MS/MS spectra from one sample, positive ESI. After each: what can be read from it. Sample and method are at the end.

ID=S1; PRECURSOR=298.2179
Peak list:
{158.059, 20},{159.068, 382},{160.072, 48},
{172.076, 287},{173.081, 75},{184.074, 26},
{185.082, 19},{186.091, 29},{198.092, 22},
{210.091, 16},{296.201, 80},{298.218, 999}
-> [M+H]+ of C20H27NO; a weak lead is CCCCCCCCC=CCc1cc(=O)c2ccccc2[nH]1 or something close to it. tR 464 s.
Possible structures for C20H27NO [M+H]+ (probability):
CCCCCCCCC=CCc1cc(=O)c2ccccc2[nH]1 (52%)
2-[(E)-dec-1-enyl]-1-methylquinolin-4-one, CCCCCCCCC=Cc1cc(=O)c2ccccc2n1C (6%)
2-octyl-1-prop-1-enylquinolin-4-one, CC=Cn1c(CCCCCCCC)cc(=O)c2ccccc21 (4%)
none of these (38%)
Annotated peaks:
m/z 298.218 C20H28NO+ (precursor)
m/z 198.092 C13H12NO+ (C7H16 lost)
m/z 186.091 C12H12NO+ (C8H16 lost)
m/z 184.074 C12H10NO+ (C8H18 lost)
m/z 172.076 C11H10NO+ (C9H18 lost)
m/z 158.059 C10H8NO+ (C10H20 lost)

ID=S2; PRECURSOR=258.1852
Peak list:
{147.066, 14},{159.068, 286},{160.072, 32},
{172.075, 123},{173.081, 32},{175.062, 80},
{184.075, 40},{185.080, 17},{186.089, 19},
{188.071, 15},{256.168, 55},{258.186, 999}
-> Tentatively 2-n-octyl-4-hydroxyquinoline, CCCCCCCCc1cc(=O)c2ccccc2[nH]1 (C17H23NO, [M+H]+). tR 403 s.
Possible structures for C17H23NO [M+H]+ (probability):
2-n-octyl-4-hydroxyquinoline, CCCCCCCCc1cc(=O)c2ccccc2[nH]1 (64%)
2-(6-methylheptyl)-1H-quinolin-4-one, CC(C)CCCCCc1cc(=O)c2ccccc2[nH]1 (5%)
2-(4-methylheptyl)-1H-quinolin-4-one, CCCC(C)CCCc1cc(=O)c2ccccc2[nH]1 (4%)
none of these (27%)
Annotated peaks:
m/z 258.186 C17H24NO+ (precursor)
m/z 172.075 C11H10NO+ (C6H14 lost)

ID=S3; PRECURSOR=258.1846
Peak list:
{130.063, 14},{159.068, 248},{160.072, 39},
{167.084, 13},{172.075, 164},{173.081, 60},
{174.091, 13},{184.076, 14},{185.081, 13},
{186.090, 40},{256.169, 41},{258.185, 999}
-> Tentatively 2-n-octyl-4-hydroxyquinoline, CCCCCCCCc1cc(=O)c2ccccc2[nH]1 (C17H23NO, [M+H]+). Class: Quinolines and derivatives. tR 396 s.
Possible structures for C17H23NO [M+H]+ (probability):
2-n-octyl-4-hydroxyquinoline, CCCCCCCCc1cc(=O)c2ccccc2[nH]1 (63%)
2-(6-methylheptyl)-1H-quinolin-4-one, CC(C)CCCCCc1cc(=O)c2ccccc2[nH]1 (5%)
2-(4-methylheptyl)-1H-quinolin-4-one, CCCC(C)CCCc1cc(=O)c2ccccc2[nH]1 (4%)
none of these (28%)
Annotated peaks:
m/z 258.185 C17H24NO+ (precursor)
m/z 186.090 C12H12NO+ (C5H12 lost)
m/z 174.091 C11H12NO+ (C6H12 lost)
m/z 172.075 C11H10NO+ (C6H14 lost)

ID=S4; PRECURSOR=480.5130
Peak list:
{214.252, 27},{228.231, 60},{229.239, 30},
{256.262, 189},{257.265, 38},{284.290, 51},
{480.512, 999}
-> Ion C32H66NO+, likely [M+H]+ of C32H65NO; structure open. tR 760 s.
Possible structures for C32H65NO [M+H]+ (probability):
N-octadecyltetradecanamide, CCCCCCCCCCCCCCCCCCNC(=O)CCCCCCCCCCCCC (28%)
N-hexadecylhexadecanamide, CCCCCCCCCCCCCCCCNC(=O)CCCCCCCCCCCCCCC (24%)
N-tetradecyloctadecanamide, CCCCCCCCCCCCCCCCCC(=O)NCCCCCCCCCCCCCC (7%)
none of these (41%)
Annotated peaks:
m/z 480.512 C32H66NO+ (precursor)
m/z 256.262 C16H34NO+
m/z 228.231 C14H30NO+
m/z 214.252 C14H32N+

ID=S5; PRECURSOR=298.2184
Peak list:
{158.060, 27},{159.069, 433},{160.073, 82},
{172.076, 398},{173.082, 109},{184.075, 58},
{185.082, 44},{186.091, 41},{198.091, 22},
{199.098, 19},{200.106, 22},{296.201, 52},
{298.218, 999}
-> [M+H]+ of C20H27NO; a weak lead is CCCCCCCCC=CCc1cc(=O)c2ccccc2[nH]1 or something close to it. tR 455 s.
Possible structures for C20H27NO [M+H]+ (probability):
CCCCCCCCC=CCc1cc(=O)c2ccccc2[nH]1 (53%)
2-[(E)-dec-1-enyl]-1-methylquinolin-4-one, CCCCCCCCC=Cc1cc(=O)c2ccccc2n1C (6%)
2-octyl-1-prop-1-enylquinolin-4-one, CC=Cn1c(CCCCCCCC)cc(=O)c2ccccc21 (4%)
none of these (37%)
Annotated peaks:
m/z 298.218 C20H28NO+ (precursor)
m/z 200.106 C13H14NO+ (C7H14 lost)
m/z 198.091 C13H12NO+ (C7H16 lost)
m/z 186.091 C12H12NO+ (C8H16 lost)
m/z 184.075 C12H10NO+ (C8H18 lost)
m/z 172.076 C11H10NO+ (C9H18 lost)
m/z 158.060 C10H8NO+ (C10H20 lost)

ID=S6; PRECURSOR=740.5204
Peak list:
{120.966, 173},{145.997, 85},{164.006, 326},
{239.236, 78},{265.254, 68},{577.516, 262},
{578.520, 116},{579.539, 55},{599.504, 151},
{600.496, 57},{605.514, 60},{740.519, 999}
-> Composition C39H76NNaO8P+; not identified further. tR 687 s.
Annotated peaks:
m/z 740.519 C39H76NNaO8P+ (precursor)
m/z 579.539 C37H71O4+ (C2H5NNaO4P lost)
m/z 265.254 C18H33O+
m/z 239.236 C16H31O+
m/z 145.997 C2H6NNaO3P+

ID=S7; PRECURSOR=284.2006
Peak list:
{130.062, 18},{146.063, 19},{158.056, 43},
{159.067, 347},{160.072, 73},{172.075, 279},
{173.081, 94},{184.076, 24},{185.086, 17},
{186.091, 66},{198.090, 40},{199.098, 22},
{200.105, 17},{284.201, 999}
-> Ion C19H26NO+, likely [M+H]+ of C19H25NO; structure open. Class: Quinolines and derivatives. tR 429 s.
Possible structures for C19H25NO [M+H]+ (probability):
CCCCCCCC=CCc1cc(=O)c2ccccc2[nH]1 (in silico) (10%)
none of these (90%)
Annotated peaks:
m/z 284.201 C19H26NO+ (precursor)
m/z 200.105 C13H14NO+ (C6H12 lost)
m/z 198.090 C13H12NO+ (C6H14 lost)
m/z 186.091 C12H12NO+ (C7H14 lost)
m/z 184.076 C12H10NO+ (C7H16 lost)
m/z 172.075 C11H10NO+ (C8H16 lost)

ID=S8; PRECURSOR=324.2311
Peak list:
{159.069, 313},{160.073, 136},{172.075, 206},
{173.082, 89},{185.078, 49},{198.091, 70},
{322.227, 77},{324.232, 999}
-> Ion formula probably C22H30NO+. tR 476 s.
Annotated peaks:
m/z 198.091 C13H12NO+ (C9H18 lost)
m/z 172.075 C11H10NO+ (C11H20 lost)

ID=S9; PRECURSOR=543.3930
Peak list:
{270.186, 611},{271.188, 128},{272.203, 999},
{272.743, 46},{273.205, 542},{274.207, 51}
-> Composition C36H51N2O2+; not identified further. Another ion of the same compound would help confirm this. tR 432 s.

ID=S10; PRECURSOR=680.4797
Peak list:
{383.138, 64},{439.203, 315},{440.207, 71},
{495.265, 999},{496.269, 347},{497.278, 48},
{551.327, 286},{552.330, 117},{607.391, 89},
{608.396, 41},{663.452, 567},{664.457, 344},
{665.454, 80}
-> [M+NH4]+ of C42H63O4P; probably Tris(2,4-di-tert-butylphenyl)phosphate, CC(C)(C)c1ccc(OP(=O)(Oc2ccc(C(C)(C)C)cc2C(C)(C)C)Oc2ccc(C(C)(C)C)cc2C(C)(C)C)c(C(C)(C)C)c1 or a near isomer. tR 742 s.
Possible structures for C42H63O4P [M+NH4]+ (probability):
Tris(2,4-di-tert-butylphenyl)phosphate, CC(C)(C)c1ccc(OP(=O)(Oc2ccc(C(C)(C)C)cc2C(C)(C)C)Oc2ccc(C(C)(C)C)cc2C(C)(C)C)c(C(C)(C)C)c1 (39%)
none of these (61%)
Annotated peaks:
m/z 663.452 C42H64O4P+ (NH3 lost)
m/z 607.391 C38H56O4P+ (C4H11N lost)
m/z 551.327 C34H48O4P+ (C8H19N lost)
m/z 497.278 C30H42O4P+ (C12H25N lost)
m/z 495.265 C30H40O4P+ (C12H27N lost)
m/z 439.203 C26H32O4P+
m/z 383.138 C22H24O4P+

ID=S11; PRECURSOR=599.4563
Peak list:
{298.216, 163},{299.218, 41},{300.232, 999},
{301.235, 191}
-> Ion formula probably C40H59N2O2+. tR 491 s.
Annotated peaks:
m/z 300.232 C20H30NO+
m/z 298.216 C20H28NO+

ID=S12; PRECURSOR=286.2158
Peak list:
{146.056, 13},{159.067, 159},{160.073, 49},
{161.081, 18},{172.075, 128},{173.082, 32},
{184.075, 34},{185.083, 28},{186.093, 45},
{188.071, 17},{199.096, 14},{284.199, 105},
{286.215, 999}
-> [M+H]+ of C19H27NO; a weak lead is 2-Decyl-1H-quinolin-4-one, CCCCCCCCCCc1cc(=O)c2ccccc2[nH]1 or something close to it. tR 455 s.

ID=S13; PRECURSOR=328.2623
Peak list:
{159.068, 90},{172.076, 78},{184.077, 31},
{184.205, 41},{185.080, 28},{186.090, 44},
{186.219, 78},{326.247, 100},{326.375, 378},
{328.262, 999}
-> Composition C22H34NO+; not identified further. A better scan would help confirm this. tR 554 s.

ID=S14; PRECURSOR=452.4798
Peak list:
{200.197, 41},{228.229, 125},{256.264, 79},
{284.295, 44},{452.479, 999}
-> Ion formula probably C30H62NO+. A better scan would help confirm this. tR 762 s.

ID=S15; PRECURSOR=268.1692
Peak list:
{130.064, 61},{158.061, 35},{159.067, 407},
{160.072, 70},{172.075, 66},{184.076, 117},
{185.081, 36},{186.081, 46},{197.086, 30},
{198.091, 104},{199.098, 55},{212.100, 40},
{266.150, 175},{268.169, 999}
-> Ion C18H22NO+, likely [M+H]+ of C18H21NO; structure open. tR 374 s.
Possible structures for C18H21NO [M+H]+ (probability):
2-nona-3,6-dienyl-1H-quinolin-4-one, CCC=CCC=CCCc1cc(=O)c2ccccc2[nH]1 (30%)
none of these (70%)
Annotated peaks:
m/z 268.169 C18H22NO+ (precursor)
m/z 198.091 C13H12NO+ (C5H10 lost)
m/z 184.076 C12H10NO+ (C6H12 lost)
m/z 172.075 C11H10NO+ (C7H12 lost)
m/z 158.061 C10H8NO+ (C8H14 lost)
m/z 130.064 C9H8N+ (C9H14O lost)

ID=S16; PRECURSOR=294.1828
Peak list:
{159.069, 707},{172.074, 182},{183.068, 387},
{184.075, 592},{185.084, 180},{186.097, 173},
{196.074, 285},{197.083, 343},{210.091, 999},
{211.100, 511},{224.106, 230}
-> Formula candidates: C20H24NO+ 0.55. The first would be C20H23NO as [M+H]+. If C20H24NO+: fragment formulas: 224.106 C15H14NO+, 210.091 C14H12NO+, 184.075 C12H10NO+. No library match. tR 477 s.

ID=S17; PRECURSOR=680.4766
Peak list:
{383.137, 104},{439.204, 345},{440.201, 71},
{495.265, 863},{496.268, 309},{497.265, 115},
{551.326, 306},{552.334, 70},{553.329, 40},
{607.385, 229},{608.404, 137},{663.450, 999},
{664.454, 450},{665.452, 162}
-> [M+NH4]+ of C42H63O4P; probably Tris(2,4-di-tert-butylphenyl)phosphate, CC(C)(C)c1ccc(OP(=O)(Oc2ccc(C(C)(C)C)cc2C(C)(C)C)Oc2ccc(C(C)(C)C)cc2C(C)(C)C)c(C(C)(C)C)c1 or a near isomer. Class: Organic phosphoric acids and derivatives. tR 773 s.
Possible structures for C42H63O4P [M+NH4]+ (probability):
Tris(2,4-di-tert-butylphenyl)phosphate, CC(C)(C)c1ccc(OP(=O)(Oc2ccc(C(C)(C)C)cc2C(C)(C)C)Oc2ccc(C(C)(C)C)cc2C(C)(C)C)c(C(C)(C)C)c1 (40%)
none of these (60%)
Annotated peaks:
m/z 663.450 C42H64O4P+ (NH3 lost)
m/z 607.385 C38H56O4P+ (C4H11N lost)
m/z 551.326 C34H48O4P+ (C8H19N lost)
m/z 495.265 C30H40O4P+ (C12H27N lost)
m/z 440.201 C25H31NO4P+
m/z 439.204 C26H32O4P+

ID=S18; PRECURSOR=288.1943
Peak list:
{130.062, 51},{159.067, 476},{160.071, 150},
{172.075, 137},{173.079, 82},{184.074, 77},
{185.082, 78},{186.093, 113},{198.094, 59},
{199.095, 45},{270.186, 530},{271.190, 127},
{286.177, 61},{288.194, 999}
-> Formula candidates: C18H26NO2+ 0.94. The first would be C18H25NO2 as [M+H]+. If C18H26NO2+: peaks explained: 270.186 C18H24NO+, 172.075 C11H10NO+. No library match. tR 363 s.

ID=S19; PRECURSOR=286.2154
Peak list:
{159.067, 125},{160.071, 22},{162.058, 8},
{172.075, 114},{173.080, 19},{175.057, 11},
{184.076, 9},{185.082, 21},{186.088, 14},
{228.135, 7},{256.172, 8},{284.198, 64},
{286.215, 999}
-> [M+H]+ of C19H27NO; a weak lead is 2-Decyl-1H-quinolin-4-one, CCCCCCCCCCc1cc(=O)c2ccccc2[nH]1 or something close to it. tR 454 s.
Possible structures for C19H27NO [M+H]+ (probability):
2-Decyl-1H-quinolin-4-one, CCCCCCCCCCc1cc(=O)c2ccccc2[nH]1 (54%)
none of these (46%)
Annotated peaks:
m/z 286.215 C19H28NO+ (precursor)
m/z 172.075 C11H10NO+ (C8H18 lost)

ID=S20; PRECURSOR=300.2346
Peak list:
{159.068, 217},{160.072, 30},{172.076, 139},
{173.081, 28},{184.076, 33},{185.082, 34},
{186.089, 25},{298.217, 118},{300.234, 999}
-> [M+H]+ of C20H29NO; probably 2-Undecyl-4(1H)-quinolinone, CCCCCCCCCCCc1cc(=O)c2ccccc2[nH]1 or a near isomer. tR 491 s.
Possible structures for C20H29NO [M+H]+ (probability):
2-Undecyl-4(1H)-quinolinone, CCCCCCCCCCCc1cc(=O)c2ccccc2[nH]1 (73%)
none of these (27%)
Annotated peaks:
m/z 300.234 C20H30NO+ (precursor)
m/z 172.076 C11H10NO+ (C9H20 lost)

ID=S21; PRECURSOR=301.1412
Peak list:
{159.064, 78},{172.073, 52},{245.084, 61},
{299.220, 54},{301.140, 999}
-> Ion formula probably C16H22NaO4+. tR 512 s.
Possible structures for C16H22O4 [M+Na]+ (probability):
Dibutyl phthalate, CCCCOC(=O)c1ccccc1C(=O)OCCCC (32%)
none of these (68%)

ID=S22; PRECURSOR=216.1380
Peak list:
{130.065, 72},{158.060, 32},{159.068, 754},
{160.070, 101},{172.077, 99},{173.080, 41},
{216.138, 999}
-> Tentatively Pseudane V, CCCCCc1cc(=O)c2ccccc2[nH]1 (C14H17NO, [M+H]+). Class: Quinolines and derivatives. tR 313 s.
Possible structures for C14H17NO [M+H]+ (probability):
Pseudane V, CCCCCc1cc(=O)c2ccccc2[nH]1 (55%)
2-isopentylquinoline-4-one, CC(C)CCc1cc(=O)c2ccccc2[nH]1 (10%)
none of these (35%)
Annotated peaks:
m/z 216.138 C14H18NO+ (precursor)
m/z 172.077 C11H10NO+ (C3H8 lost)
m/z 158.060 C10H8NO+ (C4H10 lost)
m/z 130.065 C9H8N+ (C5H10O lost)

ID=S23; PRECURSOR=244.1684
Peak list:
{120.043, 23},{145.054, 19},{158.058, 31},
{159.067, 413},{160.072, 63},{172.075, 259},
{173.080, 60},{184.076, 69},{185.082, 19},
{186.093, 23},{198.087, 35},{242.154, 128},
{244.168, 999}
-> [M+H]+ of C16H21NO, probably HHQ, CCCCCCCc1cc(=O)c2ccccc2[nH]1. A better scan would help confirm this. tR 369 s.
Possible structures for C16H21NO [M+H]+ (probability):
HHQ, CCCCCCCc1cc(=O)c2ccccc2[nH]1 (90%)
none of these (10%)
Annotated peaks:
m/z 244.168 C16H22NO+ (precursor)
m/z 172.075 C11H10NO+ (*CCc1cc(=O)c2ccccc2[nH]1)

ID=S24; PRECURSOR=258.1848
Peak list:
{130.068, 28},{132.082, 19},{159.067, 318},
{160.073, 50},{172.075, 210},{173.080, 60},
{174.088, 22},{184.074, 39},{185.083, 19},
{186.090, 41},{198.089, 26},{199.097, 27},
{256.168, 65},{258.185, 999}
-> Tentatively 2-n-octyl-4-hydroxyquinoline, CCCCCCCCc1cc(=O)c2ccccc2[nH]1 (C17H23NO, [M+H]+). tR 398 s.
Possible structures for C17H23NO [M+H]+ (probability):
2-n-octyl-4-hydroxyquinoline, CCCCCCCCc1cc(=O)c2ccccc2[nH]1 (62%)
2-(6-methylheptyl)-1H-quinolin-4-one, CC(C)CCCCCc1cc(=O)c2ccccc2[nH]1 (5%)
2-(4-methylheptyl)-1H-quinolin-4-one, CCCC(C)CCCc1cc(=O)c2ccccc2[nH]1 (4%)
none of these (29%)
Annotated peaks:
m/z 258.185 C17H24NO+ (precursor)
m/z 186.090 C12H12NO+ (C5H12 lost)
m/z 172.075 C11H10NO+ (C6H14 lost)
m/z 132.082 C9H10N+ (C8H14O lost)

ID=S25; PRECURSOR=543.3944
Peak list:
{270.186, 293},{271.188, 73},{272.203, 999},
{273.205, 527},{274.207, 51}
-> Composition C36H51N2O2+; not identified further. Another ion of the same compound would help confirm this. tR 435 s.

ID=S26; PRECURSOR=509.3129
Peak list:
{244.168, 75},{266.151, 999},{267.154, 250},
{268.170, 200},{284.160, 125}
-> Ion formula probably C32H42N2NaO2+. tR 375 s.
Annotated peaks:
m/z 284.160 C16H23NNaO2+
m/z 268.170 C18H22NO+
m/z 266.151 C16H21NNaO+

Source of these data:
Listed for the study as a whole: Pseudomonas, Stenotrophomonas, Achromobacter
Instrument: maXis
Sample: health: cystic fibrosis lung isolate; material: bacterial culture
Title: MicrobialIsolates CFlungs
